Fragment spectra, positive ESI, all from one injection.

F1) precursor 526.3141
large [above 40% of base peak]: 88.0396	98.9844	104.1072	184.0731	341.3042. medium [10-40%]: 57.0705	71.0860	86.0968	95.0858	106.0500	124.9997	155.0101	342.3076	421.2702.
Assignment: Ion formula probably C24H49NO9P+. Class: Glycerophospholipids. RT 170 s.
Peak formulas, by exact mass: 184.0731: C5H15NO4P+ | 155.0101: C3H8O5P+ | 124.9997: C2H6O4P+ | 106.0500: C3H8NO3+ | 104.1072: C5H14NO+ | 98.9844: H4O4P+ | 95.0858: C7H11+ | 88.0396: C3H6NO2+ | 86.0968: C5H12N+ | 71.0860: C5H11+ | 57.0705: C4H9+

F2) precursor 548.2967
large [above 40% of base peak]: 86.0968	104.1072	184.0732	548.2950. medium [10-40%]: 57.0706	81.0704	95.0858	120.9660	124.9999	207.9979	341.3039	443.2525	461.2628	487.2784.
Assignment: Probably LPS 18:0, C24H48NO9P, as [M+Na]+. RT 177 s.
Peak formulas, by exact mass: 548.2950: C24H48NNaO9P+ precursor | 207.9979: C3H8NNaO6P+ | 104.1072: C5H14NO+ | 95.0858: C7H11+ | 86.0968: C5H12N+ | 81.0704: C6H9+ | 57.0706: C4H9+

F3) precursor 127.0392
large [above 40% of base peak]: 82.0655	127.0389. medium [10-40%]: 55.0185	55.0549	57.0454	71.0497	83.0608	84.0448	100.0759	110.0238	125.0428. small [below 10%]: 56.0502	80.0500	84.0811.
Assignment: Small ions: 71.0497 C4H7O+, 57.0454 C2H5N2+. RT 171 s.

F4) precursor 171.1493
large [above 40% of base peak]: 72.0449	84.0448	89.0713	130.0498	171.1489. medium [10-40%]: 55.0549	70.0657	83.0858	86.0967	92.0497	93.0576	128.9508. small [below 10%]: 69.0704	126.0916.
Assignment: Ion formula probably C9H19N2O+. RT 171 s.
Peak formulas, by exact mass: 171.1489: C9H19N2O+ precursor | 126.0916: C7H12NO+ (C2H7N lost) | 93.0576: C6H7N+• | 92.0497: C6H6N+ (C3H13NO lost) | 89.0713: C3H9N2O+ (C6H10 lost) | 86.0967: C5H12N+ (C4H7NO lost) | 84.0448: C4H6NO+ (C5H13N lost) | 83.0858: C6H11+ (C3H8N2O lost) | 72.0449: C3H6NO+ (C6H13N lost) | 70.0657: C4H8N+ | 69.0704: C5H9+ | 55.0549: C4H7+

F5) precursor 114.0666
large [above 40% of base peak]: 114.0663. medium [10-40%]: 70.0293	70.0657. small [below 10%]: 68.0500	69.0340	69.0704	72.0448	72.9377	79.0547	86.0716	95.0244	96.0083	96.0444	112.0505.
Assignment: Ion C4H8N3O+, likely [M+H]+ of C4H7N3O; structure open. RT 161 s.

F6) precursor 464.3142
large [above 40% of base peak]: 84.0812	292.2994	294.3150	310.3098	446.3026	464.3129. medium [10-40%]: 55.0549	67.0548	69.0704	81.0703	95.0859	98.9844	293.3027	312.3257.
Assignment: Composition C23H47NO6P+; not identified further. Class: Glycerophospholipids. RT 179 s.
Peak formulas, by exact mass: 464.3129: C23H47NO6P+ precursor | 446.3026: C23H45NO5P+ (H2O lost) | 98.9844: H4O4P+ | 95.0859: C7H11+ | 84.0812: C5H10N+ | 81.0703: C6H9+ | 69.0704: C5H9+ | 67.0548: C5H7+ | 55.0549: C4H7+

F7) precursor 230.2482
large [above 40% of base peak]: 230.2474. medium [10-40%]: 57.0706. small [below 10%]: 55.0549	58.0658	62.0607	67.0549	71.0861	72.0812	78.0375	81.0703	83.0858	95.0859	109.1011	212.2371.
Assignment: Ion C14H32NO+, likely [M+H]+ of C14H31NO; structure open. RT 162 s.
Peak formulas, by exact mass: 230.2474: C14H32NO+ precursor | 212.2371: C14H30N+ (H2O lost) | 109.1011: C8H13+ | 95.0859: C7H11+ | 83.0858: C6H11+ | 81.0703: C6H9+ | 72.0812: C4H10N+ | 71.0861: C5H11+ | 67.0549: C5H7+ | 62.0607: C2H8NO+ | 58.0658: C3H8N+ | 57.0706: C4H9+ | 55.0549: C4H7+

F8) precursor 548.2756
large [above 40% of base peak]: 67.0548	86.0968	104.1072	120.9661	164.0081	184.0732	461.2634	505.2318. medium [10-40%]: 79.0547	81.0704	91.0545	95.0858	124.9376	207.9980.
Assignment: Ion formula probably C27H44NNaO7P+. Class: Glycerophospholipids. This scan alone may not settle the call. RT 173 s.
Peak formulas, by exact mass: 207.9980: C3H8NNaO6P+ | 164.0081: C2H8NNaO4P+ | 104.1072: C5H14NO+ | 95.0858: C7H11+ | 91.0545: C7H7+ | 86.0968: C5H12N+ | 81.0704: C6H9+ | 79.0547: C6H7+ | 67.0548: C5H7+

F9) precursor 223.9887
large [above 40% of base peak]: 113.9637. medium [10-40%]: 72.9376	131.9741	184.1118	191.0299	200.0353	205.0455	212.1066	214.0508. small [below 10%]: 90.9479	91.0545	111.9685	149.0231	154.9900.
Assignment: Reads as inorganic or metal-containing ion. This scan alone may not settle the call. RT 167 s.

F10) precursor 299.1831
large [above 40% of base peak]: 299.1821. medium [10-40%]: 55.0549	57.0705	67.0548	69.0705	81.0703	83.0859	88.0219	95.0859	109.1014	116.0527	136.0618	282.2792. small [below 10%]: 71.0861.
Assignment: Ranked ion formulas (unconfirmed): C12H23N6O3+ (score 0.65, explains 67%). Top candidate: [M+H]+ of C12H22N6O3. Under C12H23N6O3+: main product ions: 136.0618 C5H6N5+, 109.1014 C8H13+, 95.0859 C7H11+, 83.0859 C6H11+, 81.0703 C6H9+, 71.0861 C5H11+, 69.0705 C5H9+, 67.0548 C5H7+, 57.0705 C4H9+, 55.0549 C4H7+. RT 176 s.

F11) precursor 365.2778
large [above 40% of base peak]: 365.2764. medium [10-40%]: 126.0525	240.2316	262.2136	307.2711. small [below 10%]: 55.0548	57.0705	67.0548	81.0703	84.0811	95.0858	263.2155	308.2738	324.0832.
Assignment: [M+Na]+ of C19H38N2O3; probably Lauramidopropyl betaine, CCCCCCCCCCCC(=O)NCCC[N+](C)(C)CC(=O)[O-] or a near isomer. RT 162 s.

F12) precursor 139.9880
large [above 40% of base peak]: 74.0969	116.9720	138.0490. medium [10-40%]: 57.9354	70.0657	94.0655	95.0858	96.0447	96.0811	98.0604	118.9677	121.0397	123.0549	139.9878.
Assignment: Reads as inorganic or metal-containing ion. This scan alone may not settle the call. RT 171 s.

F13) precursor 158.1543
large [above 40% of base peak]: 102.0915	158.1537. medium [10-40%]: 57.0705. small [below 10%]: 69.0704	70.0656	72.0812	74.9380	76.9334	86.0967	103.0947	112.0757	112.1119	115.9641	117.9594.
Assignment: Ion C9H20NO+, likely [M+H]+ of C9H19NO; structure open. RT 163 s.
Peak formulas, by exact mass: 158.1537: C9H20NO+ precursor | 112.1119: C7H14N+ (C2H6O lost) | 102.0915: C5H12NO+ (C4H8 lost) | 72.0812: C4H10N+ (C5H10O lost) | 70.0656: C4H8N+ (C5H12O lost) | 69.0704: C5H9+ (C4H11NO lost) | 57.0705: C4H9+

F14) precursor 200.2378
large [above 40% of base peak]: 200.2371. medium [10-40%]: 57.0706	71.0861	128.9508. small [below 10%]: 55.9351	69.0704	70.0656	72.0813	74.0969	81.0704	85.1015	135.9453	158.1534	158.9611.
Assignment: Composition C13H30N+; not identified further. This scan alone may not settle the call. RT 164 s.

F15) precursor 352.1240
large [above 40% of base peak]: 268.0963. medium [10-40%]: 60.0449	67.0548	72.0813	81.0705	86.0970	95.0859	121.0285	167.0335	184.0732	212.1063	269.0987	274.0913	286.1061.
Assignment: Ion formula probably C13H22NO10+. RT 176 s.

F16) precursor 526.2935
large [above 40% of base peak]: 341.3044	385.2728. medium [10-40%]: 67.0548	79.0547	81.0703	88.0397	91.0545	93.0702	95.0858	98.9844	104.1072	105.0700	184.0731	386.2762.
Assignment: Ion formula probably C27H45NO7P+. RT 172 s.
Peak formulas, by exact mass: 184.0731: C5H15NO4P+ | 105.0700: C8H9+ | 104.1072: C5H14NO+ | 98.9844: H4O4P+ | 95.0858: C7H11+ | 93.0702: C7H9+ | 91.0545: C7H7+ | 88.0397: C3H6NO2+ | 81.0703: C6H9+ | 79.0547: C6H7+ | 67.0548: C5H7+

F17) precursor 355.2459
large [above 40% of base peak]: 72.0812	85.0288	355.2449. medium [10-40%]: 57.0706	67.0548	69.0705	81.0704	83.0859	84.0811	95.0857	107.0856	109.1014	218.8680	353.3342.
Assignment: Small ions: 109.1014 C8H13+, 107.0856 C8H11+, 95.0857 C7H11+, 85.0288 C4H5O2+, 84.0811 C5H10N+, 83.0859 C6H11+, 81.0704 C6H9+, 72.0812 C4H10N+, 69.0705 C5H9+, 67.0548 C5H7+. Often a marker: 84.0811 (lysine or pipecolate immonium); isomers are possible. RT 166 s.

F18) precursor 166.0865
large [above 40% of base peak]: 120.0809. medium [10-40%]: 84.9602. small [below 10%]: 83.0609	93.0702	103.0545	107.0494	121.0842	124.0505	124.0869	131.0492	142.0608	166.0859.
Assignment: [M+H]+ of C9H11NO2; best candidate, uncertain: Phenylalanine, NC(Cc1ccccc1)C(=O)O. RT 177 s.
Structure candidates for C9H11NO2 [M+H]+, most likely first: Phenylalanine, NC(Cc1ccccc1)C(=O)O, p=54% | none of these, p=46%
Peak formulas, by exact mass: 166.0859: C9H12NO2+ precursor | 120.0809: C8H10N+ (CH2O2 lost) | 103.0545: C8H7+ (CH5NO2 lost)

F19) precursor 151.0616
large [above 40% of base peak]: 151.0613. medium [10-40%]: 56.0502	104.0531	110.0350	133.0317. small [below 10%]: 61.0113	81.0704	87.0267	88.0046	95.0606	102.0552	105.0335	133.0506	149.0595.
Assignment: Composition C6H7N4O+; not identified further. RT 175 s.

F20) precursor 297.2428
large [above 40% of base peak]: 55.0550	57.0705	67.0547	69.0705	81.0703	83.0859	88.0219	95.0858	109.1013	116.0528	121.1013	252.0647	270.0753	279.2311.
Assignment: Small ions: 121.1013 C9H13+, 109.1013 C8H13+, 95.0858 C7H11+, 83.0859 C6H11+, 81.0703 C6H9+, 69.0705 C5H9+, 67.0547 C5H7+. RT 165 s.

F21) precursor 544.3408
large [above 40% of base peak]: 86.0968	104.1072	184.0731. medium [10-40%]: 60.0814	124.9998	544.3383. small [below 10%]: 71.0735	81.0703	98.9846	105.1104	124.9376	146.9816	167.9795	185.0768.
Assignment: A weak lead: LPC 20:4, C28H50NO7P, [M+H]+. RT 174 s.
Peak formulas, by exact mass: 544.3383: C28H51NO7P+ precursor | 184.0731: C5H15NO4P+ | 124.9998: C2H6O4P+ | 104.1072: C5H14NO+ | 86.0968: C5H12N+ | 60.0814: C3H10N+

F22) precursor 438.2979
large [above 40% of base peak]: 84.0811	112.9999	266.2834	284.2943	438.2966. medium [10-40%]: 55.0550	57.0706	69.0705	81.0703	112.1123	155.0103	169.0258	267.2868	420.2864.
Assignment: Composition C21H45NO6P+; not identified further. RT 175 s.
Peak formulas, by exact mass: 438.2966: C21H45NO6P+ precursor | 169.0258: C4H10O5P+ | 155.0103: C3H8O5P+ | 112.9999: CH6O4P+ | 112.1123: C7H14N+ | 84.0811: C5H10N+ | 81.0703: C6H9+ | 69.0705: C5H9+ | 57.0706: C4H9+ | 55.0550: C4H7+

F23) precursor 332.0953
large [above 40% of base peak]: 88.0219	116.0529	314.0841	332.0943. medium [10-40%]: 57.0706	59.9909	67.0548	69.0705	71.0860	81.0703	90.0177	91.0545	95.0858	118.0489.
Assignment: Ion C11H19NNaO9+, likely [M+Na]+ of C11H19NO9; structure open. RT 173 s.

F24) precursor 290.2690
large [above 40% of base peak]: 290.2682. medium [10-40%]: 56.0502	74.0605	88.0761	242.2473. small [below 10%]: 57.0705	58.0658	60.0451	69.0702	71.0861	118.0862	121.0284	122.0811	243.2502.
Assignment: Ion C16H36NO3+, likely [M+H]+ of C16H35NO3; structure open. Class: Organonitrogen compounds. RT 162 s.
Structure candidates for C16H35NO3 [M+H]+, most likely first: N,N-bis(2-hydroxyethyl)dodecan-1-amine oxide, CCCCCCCCCCCC[N+]([O-])(CCO)CCO, p=49% | none of these, p=51%
Peak formulas, by exact mass: 290.2682: C16H36NO3+ precursor | 122.0811: C4H12NO3+ | 118.0862: C5H12NO2+ | 88.0761: C4H10NO+ | 74.0605: C3H8NO+ | 71.0861: C5H11+ | 69.0702: C5H9+ | 60.0451: C2H6NO+ | 58.0658: C3H8N+ | 57.0705: C4H9+ | 56.0502: C3H6N+

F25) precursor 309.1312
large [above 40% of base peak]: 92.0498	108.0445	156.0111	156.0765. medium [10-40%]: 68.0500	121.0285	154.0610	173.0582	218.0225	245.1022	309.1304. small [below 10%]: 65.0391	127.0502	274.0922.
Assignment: Ion formula probably C14H22NaO6+. Another ion of the same compound would help confirm this. Much of the strong signal is not assigned to this ion. RT 165 s.

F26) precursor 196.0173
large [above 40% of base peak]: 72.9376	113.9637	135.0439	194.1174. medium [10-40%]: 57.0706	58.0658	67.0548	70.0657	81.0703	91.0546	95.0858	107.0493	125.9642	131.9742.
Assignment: Reads as inorganic or metal-containing ion. This scan alone may not settle the call. RT 162 s.

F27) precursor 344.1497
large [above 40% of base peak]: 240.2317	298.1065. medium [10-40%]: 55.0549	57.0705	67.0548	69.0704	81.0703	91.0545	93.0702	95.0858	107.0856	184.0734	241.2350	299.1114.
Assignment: Ion formula probably C19H22NO5+. RT 165 s.
Peak formulas, by exact mass: 184.0734: C9H12O4+• | 107.0856: C8H11+ | 95.0858: C7H11+ | 93.0702: C7H9+ | 91.0545: C7H7+ | 81.0703: C6H9+ | 69.0704: C5H9+ | 67.0548: C5H7+ | 57.0705: C4H9+ | 55.0549: C4H7+

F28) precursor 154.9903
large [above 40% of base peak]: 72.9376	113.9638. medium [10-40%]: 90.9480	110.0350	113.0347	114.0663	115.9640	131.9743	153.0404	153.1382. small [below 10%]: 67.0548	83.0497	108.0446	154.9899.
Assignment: Reads as iron adduct ion (FeC4H7N2O+). RT 170 s.

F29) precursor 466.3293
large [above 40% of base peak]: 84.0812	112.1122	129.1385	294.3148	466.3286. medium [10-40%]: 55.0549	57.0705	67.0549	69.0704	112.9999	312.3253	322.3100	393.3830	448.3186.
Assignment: Probably LPE O-18:1, C23H48NO6P, as [M+H]+. This scan alone may not settle the call. RT 172 s.
Peak formulas, by exact mass: 466.3286: C23H49NO6P+ precursor | 448.3186: C23H47NO5P+ (H2O lost) | 112.9999: CH6O4P+ | 112.1122: C7H14N+ | 84.0812: C5H10N+ | 69.0704: C5H9+ | 67.0549: C5H7+ | 57.0705: C4H9+ | 55.0549: C4H7+

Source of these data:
Instrument: Q Exactive Plus
Method: C8 reverse phase, positive mode ddMS2, Q Exactive Plus
Run type: standard
Project: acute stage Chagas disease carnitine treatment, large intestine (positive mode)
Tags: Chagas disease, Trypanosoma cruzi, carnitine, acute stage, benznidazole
